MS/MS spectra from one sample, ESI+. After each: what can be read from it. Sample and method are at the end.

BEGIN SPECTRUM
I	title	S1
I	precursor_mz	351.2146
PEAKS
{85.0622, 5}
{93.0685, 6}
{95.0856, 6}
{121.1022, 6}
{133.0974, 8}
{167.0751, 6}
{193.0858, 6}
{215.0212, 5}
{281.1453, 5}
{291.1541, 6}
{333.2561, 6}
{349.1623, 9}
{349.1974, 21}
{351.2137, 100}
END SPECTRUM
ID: Tentative composition C18H32NaO5+. This spectrum alone may not be enough to confirm it. It comes off at 4.5 min.

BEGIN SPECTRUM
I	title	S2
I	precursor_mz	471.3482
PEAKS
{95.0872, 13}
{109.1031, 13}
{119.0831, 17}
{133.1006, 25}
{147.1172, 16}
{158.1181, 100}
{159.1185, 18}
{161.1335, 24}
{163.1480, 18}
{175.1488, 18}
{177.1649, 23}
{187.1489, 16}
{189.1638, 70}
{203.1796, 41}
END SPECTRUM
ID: Main product ions: 203.1796 C15H23+, 189.1638 C14H21+, 177.1649 C13H21+, 175.1488 C13H19+, 163.1480 C12H19+, 161.1335 C12H17+. Ion C30H47O4+, likely [M+H]+ of C30H46O4; structure open. Likely class: Prenol lipids. It comes off at 4.6 min.

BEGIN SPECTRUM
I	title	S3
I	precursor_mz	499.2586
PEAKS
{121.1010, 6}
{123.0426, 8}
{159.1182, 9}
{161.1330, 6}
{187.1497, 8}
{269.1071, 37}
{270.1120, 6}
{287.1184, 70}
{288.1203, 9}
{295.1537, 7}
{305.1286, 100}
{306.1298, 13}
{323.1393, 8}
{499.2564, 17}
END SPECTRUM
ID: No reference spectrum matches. No formula scored well. Small ions: 161.1330 C12H17+, 159.1182 C12H15+, 121.1010 C9H13+. It comes off at 4.8 min.

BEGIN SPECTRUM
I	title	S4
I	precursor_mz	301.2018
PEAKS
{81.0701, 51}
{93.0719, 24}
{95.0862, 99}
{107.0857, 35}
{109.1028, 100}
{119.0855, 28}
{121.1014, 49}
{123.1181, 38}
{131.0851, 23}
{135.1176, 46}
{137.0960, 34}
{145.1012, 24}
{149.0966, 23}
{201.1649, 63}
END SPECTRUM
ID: Fragment formulas: 201.1649 C15H21+, 121.1014 C9H13+, 95.0862 C7H11+, 81.0701 C6H9+. Ion C16H29O5+, likely [M+H]+ of C16H28O5; structure open. It comes off at 4.8 min.

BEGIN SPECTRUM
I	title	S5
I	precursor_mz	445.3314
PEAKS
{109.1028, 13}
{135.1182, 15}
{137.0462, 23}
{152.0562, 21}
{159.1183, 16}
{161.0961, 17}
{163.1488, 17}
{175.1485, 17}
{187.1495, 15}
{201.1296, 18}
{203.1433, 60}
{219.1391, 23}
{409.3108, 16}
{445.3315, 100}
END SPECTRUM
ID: Tentative composition C28H45O4+. It comes off at 5.0 min.

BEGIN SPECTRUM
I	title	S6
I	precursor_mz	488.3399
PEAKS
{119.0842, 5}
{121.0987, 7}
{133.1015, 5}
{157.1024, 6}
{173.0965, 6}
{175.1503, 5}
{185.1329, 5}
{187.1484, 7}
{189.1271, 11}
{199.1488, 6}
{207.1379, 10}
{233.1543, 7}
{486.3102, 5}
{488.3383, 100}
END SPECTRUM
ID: Tentative composition C29H46NO5+. This scan alone may not settle the call. It comes off at 5.1 min.

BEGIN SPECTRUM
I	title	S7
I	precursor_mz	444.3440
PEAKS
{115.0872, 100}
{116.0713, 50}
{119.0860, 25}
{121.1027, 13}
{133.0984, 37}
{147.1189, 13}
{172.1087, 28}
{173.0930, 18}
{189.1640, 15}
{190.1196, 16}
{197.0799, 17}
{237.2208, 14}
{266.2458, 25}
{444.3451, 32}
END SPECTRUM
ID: Main product ions: 173.0930 C7H13N2O3+, 172.1087 C7H14N3O2+, 133.0984 C5H13N2O2+, 119.0860 C9H11+, 116.0713 C5H10NO2+, 115.0872 C5H11N2O+. Tentative composition C23H46N3O5+. It comes off at 5.6 min.

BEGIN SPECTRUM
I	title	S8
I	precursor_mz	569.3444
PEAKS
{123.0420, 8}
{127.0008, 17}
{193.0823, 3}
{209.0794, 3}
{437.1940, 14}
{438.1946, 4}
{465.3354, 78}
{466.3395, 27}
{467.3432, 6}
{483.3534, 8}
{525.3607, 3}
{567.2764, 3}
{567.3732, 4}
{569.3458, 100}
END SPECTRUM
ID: Tentative composition C32H50NaO7+. This scan alone may not settle the call. It comes off at 5.7 min.

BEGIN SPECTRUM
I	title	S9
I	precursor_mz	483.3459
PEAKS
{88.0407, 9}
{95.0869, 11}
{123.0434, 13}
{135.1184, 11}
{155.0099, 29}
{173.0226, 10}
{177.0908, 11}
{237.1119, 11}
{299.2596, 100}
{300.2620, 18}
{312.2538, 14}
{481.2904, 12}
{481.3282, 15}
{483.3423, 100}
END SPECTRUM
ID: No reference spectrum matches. No formula scored well. It comes off at 5.9 min.

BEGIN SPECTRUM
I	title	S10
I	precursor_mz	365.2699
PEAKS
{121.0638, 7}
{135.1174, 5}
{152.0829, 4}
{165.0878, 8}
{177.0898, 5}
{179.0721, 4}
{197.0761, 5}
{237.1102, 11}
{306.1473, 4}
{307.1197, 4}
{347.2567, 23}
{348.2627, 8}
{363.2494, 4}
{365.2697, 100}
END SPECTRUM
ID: Tentative composition C22H37O4+. This scan alone may not settle the call. It comes off at 6.6 min.

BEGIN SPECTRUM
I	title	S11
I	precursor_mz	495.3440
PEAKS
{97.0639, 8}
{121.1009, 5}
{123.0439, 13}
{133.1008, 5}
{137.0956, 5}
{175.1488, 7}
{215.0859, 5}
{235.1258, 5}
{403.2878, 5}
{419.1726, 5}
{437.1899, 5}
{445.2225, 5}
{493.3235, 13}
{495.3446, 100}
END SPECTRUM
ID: Tentative composition C30H48NaO4+. This scan alone may not settle the call. It comes off at 6.7 min.

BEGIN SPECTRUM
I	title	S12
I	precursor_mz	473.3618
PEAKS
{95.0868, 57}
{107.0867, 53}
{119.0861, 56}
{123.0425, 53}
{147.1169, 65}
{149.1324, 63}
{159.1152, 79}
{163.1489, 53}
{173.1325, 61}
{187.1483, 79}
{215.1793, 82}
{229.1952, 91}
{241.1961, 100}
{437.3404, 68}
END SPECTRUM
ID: Assigned ions: 241.1961 C18H25+, 229.1952 C17H25+, 215.1793 C16H23+. Ion C30H49O4+, likely [M+H]+ of C30H48O4; structure open. It comes off at 7.1 min.

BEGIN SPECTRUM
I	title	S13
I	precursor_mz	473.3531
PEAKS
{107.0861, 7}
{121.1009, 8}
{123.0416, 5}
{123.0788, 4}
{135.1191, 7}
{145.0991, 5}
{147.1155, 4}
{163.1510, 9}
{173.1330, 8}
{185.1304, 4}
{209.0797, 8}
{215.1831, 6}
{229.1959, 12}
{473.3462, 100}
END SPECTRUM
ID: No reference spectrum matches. No formula scored well. Small ions: 173.1330 C13H17+, 121.1009 C9H13+, 107.0861 C8H11+. It comes off at 7.1 min.

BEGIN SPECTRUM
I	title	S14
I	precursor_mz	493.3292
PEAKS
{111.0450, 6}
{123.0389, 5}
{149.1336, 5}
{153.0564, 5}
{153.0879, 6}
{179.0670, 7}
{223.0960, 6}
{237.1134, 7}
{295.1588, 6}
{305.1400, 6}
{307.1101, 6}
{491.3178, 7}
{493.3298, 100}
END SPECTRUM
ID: Tentative composition C30H46NaO4+. This scan alone may not settle the call. It comes off at 7.7 min.

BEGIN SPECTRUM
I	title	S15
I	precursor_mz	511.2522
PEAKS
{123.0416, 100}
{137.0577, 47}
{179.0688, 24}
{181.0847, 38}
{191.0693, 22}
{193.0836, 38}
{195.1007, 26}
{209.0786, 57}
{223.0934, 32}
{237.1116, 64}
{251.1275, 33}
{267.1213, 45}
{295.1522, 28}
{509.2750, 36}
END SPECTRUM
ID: Tentative composition C22H35N6O8+. This spectrum alone may not be enough to confirm it. It comes off at 10.8 min.
Structure candidates for C22H34N6O8 [M+H]+, most likely first: CC(NC(=O)C1CCCN1C(=O)CNC(=O)C1CC(O)CN1C(=O)C1CCCN1C(=O)CN)C(=O)O (0.52); something else (0.48)

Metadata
Source: Rhinoceros unicornis
Mass spectrometer: maXis
Study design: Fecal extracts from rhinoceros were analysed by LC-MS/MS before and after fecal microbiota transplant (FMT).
Sample: material: feces; extract: methanol; method: maXis C18 UHPLC positive
Project: SD Zoo - Rhino FMT - Maxis
Accession: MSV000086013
